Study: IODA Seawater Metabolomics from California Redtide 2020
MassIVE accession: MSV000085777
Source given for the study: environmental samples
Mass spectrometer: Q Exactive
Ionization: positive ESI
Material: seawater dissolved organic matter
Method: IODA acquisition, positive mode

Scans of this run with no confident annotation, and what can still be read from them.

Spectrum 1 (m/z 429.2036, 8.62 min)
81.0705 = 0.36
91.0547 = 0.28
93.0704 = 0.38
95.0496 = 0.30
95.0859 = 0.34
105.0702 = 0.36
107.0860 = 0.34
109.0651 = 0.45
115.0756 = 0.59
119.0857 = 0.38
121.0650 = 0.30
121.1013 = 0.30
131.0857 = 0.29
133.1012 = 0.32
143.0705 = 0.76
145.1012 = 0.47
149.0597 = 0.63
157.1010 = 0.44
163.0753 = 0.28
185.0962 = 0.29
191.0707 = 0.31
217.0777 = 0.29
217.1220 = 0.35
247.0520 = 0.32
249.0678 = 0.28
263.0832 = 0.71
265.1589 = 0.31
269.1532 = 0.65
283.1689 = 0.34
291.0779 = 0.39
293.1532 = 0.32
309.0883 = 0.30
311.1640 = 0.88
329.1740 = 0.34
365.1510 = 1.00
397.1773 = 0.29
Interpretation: Probably not a sample metabolite as such: calcium adduct ion, CaC16H38N2O6Cl+.

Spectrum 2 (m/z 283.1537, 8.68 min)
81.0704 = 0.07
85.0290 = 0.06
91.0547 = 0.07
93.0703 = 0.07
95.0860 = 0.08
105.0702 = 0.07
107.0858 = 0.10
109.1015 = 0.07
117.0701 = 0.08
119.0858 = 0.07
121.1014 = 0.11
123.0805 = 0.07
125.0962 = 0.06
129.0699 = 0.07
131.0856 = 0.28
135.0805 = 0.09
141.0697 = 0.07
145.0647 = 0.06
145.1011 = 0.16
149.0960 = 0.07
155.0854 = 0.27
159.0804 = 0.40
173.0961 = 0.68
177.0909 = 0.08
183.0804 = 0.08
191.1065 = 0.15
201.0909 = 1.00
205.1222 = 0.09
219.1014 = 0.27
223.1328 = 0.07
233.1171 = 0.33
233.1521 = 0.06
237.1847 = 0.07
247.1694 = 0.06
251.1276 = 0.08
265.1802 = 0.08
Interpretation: C15H23O5+; most likely C15H22O5 as [M+H]+. No structure assigned.
Peak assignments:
81.0704 = C6H9+
85.0290 = C4H5O2+
91.0547 = C7H7+
93.0703 = C7H9+
95.0860 = C7H11+
105.0702 = C8H9+
107.0858 = C8H11+
109.1015 = C8H13+
117.0701 = C9H9+
119.0858 = C9H11+
125.0962 = C8H13O+
129.0699 = C10H9+
141.0697 = C11H9+
145.0647 = C10H9O+
149.0960 = C10H13O+
155.0854 = C12H11+
173.0961 = C12H13O+
177.0909 = C11H13O2+
183.0804 = C13H11O+
191.1065 = C12H15O2+
201.0909 = C13H13O2+
205.1222 = C13H17O2+
219.1014 = C13H15O3+
223.1328 = C13H19O3+
233.1171 = C14H17O3+
251.1276 = C14H19O4+

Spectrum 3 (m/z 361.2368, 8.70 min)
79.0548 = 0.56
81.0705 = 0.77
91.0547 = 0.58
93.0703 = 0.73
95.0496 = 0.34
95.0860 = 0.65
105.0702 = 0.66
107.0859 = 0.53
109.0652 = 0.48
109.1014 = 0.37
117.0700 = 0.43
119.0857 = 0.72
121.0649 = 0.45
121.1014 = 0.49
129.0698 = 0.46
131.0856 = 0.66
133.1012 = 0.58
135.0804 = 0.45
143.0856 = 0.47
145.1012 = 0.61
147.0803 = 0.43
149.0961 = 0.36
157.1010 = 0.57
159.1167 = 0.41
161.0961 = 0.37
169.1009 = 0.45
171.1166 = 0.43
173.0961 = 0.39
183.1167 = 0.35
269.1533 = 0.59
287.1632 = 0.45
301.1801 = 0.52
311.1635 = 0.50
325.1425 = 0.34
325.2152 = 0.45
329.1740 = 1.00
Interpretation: C22H33O4+; most likely C22H32O4 as [M+H]+. No structure assigned.
Peak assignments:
79.0548 = C6H7+
81.0705 = C6H9+
91.0547 = C7H7+
93.0703 = C7H9+
95.0496 = C6H7O+
95.0860 = C7H11+
105.0702 = C8H9+
107.0859 = C8H11+
109.0652 = C7H9O+
109.1014 = C8H13+
117.0700 = C9H9+
119.0857 = C9H11+
121.0649 = C8H9O+
129.0698 = C10H9+
143.0856 = C11H11+
147.0803 = C10H11O+
149.0961 = C10H13O+
157.1010 = C12H13+
159.1167 = C12H15+
161.0961 = C11H13O+
169.1009 = C13H13+
171.1166 = C13H15+
173.0961 = C12H13O+
183.1167 = C14H15+
301.1801 = C19H25O3+

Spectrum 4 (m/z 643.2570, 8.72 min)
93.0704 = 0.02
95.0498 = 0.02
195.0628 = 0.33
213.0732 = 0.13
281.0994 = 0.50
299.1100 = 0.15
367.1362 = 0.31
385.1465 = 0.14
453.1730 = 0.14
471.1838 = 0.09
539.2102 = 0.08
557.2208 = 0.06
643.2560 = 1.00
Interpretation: [M+Na]+ of C28H44O15, probably CC(O)CC(=O)OC(C)CC(=O)OC(C)CC(=O)OC(C)CC(=O)OC(C)CC(=O)OC(C)CC(=O)OC(C)CC(=O)O. Likely class: Carboxylic acids and derivatives.
Peak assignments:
195.0628 = C8H12NaO4+
213.0732 = C8H14NaO5+
281.0994 = C12H18NaO6+
299.1100 = C12H20NaO7+
367.1362 = C16H24NaO8+
385.1465 = C16H26NaO9+
453.1730 = C20H30NaO10+
471.1838 = C20H32NaO11+
539.2102 = C24H36NaO12+
557.2208 = C24H38NaO13+
643.2560 = precursor
Ranked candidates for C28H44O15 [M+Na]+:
CC(O)CC(=O)OC(C)CC(=O)OC(C)CC(=O)OC(C)CC(=O)OC(C)CC(=O)OC(C)CC(=O)OC(C)CC(=O)O: 0.79
other: 0.21

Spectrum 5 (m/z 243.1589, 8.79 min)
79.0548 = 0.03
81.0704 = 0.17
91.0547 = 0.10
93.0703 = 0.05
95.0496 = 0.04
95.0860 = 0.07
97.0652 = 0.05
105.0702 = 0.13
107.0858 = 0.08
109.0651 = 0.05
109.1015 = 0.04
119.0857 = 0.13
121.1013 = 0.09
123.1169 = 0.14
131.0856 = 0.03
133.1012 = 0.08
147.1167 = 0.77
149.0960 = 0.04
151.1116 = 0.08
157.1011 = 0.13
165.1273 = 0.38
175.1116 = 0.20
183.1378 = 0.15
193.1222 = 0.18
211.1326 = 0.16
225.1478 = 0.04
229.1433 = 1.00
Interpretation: Tentatively the lipid FA 12:2;O2 methyl ester (C13H22O4, [M+H]+).
Peak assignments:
81.0704 = C6H9+
91.0547 = C7H7+
93.0703 = C7H9+
95.0860 = C7H11+
97.0652 = C6H9O+
105.0702 = C8H9+
107.0858 = C8H11+
109.0651 = C7H9O+
109.1015 = C8H13+
119.0857 = C9H11+
123.1169 = C9H15+
147.1167 = C11H15+
151.1116 = C10H15O+
157.1011 = C12H13+
165.1273 = C11H17O+
175.1116 = C12H15O+
183.1378 = C11H19O2+
193.1222 = C12H17O2+
211.1326 = C12H19O3+
229.1433 = C12H21O4+

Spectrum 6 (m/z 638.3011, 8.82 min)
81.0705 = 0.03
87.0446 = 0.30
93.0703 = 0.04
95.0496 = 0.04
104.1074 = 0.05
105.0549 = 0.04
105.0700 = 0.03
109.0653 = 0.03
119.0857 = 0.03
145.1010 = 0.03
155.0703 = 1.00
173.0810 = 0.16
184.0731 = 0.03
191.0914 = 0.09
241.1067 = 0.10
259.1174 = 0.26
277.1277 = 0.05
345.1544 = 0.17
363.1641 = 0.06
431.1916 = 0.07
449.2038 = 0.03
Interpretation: [M+NH4]+ of C28H44O15, probably CC(O)CC(=O)OC(C)CC(=O)OC(C)CC(=O)OC(C)CC(=O)OC(C)CC(=O)OC(C)CC(=O)OC(C)CC(=O)O.
Peak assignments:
87.0446 = C4H7O2+
105.0549 = C4H9O3+
155.0703 = C8H11O3+
173.0810 = C8H13O4+
191.0914 = C8H15O5+
241.1067 = C12H17O5+
259.1174 = C12H19O6+
277.1277 = C12H21O7+
345.1544 = C16H25O8+
363.1641 = C16H27O9+
431.1916 = C20H31O10+
Ranked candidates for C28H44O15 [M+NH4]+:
CC(O)CC(=O)OC(C)CC(=O)OC(C)CC(=O)OC(C)CC(=O)OC(C)CC(=O)OC(C)CC(=O)OC(C)CC(=O)O: 0.73
other: 0.27

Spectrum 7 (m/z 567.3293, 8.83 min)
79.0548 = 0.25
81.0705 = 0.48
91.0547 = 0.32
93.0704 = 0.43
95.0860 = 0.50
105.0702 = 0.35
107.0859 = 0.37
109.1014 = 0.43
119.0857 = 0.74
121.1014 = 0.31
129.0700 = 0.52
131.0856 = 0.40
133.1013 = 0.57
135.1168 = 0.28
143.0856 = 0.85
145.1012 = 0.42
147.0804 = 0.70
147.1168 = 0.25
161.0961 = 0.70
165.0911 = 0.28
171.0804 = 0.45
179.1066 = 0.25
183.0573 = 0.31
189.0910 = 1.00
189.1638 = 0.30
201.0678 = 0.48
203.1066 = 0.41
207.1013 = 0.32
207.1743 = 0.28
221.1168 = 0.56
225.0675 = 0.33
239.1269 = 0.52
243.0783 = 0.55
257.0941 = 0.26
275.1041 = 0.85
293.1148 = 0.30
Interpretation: Low-mass fragments fit 165.0911 C10H13O2+, 147.1168 C11H15+, 143.0856 C11H11+, 135.1168 C10H15+, 129.0700 C10H9+, 119.0857 C9H11+, 109.1014 C8H13+, 107.0859 C8H11+, 105.0702 C8H9+, 95.0860 C7H11+, 93.0704 C7H9+, 91.0547 C7H7+, 81.0705 C6H9+, 79.0548 C6H7+. Ranked ion formulas (unconfirmed): C32H48NaO7+ 0.12.

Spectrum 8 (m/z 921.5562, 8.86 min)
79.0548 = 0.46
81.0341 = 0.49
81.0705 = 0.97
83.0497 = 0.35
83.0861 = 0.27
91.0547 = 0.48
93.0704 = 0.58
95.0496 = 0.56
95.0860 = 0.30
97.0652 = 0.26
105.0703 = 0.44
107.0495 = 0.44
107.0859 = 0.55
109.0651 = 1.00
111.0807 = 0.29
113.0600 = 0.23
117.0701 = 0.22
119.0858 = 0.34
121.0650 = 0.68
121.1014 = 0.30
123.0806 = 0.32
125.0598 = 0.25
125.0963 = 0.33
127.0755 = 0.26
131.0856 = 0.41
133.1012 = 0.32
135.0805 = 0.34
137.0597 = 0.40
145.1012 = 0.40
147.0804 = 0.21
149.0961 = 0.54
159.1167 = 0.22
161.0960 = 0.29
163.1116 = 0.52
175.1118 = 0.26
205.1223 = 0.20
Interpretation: Best ion formula, uncertain: C50H81O15+.
Peak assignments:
79.0548 = C6H7+
81.0341 = C5H5O+
81.0705 = C6H9+
83.0497 = C5H7O+
83.0861 = C6H11+
91.0547 = C7H7+
93.0704 = C7H9+
95.0496 = C6H7O+
95.0860 = C7H11+
97.0652 = C6H9O+
105.0703 = C8H9+
107.0495 = C7H7O+
107.0859 = C8H11+
109.0651 = C7H9O+
111.0807 = C7H11O+
113.0600 = C6H9O2+
117.0701 = C9H9+
119.0858 = C9H11+
121.0650 = C8H9O+
125.0598 = C7H9O2+
125.0963 = C8H13O+
127.0755 = C7H11O2+
137.0597 = C8H9O2+
147.0804 = C10H11O+
149.0961 = C10H13O+
159.1167 = C12H15+
161.0960 = C11H13O+
163.1116 = C11H15O+
175.1118 = C12H15O+
205.1223 = C13H17O2+
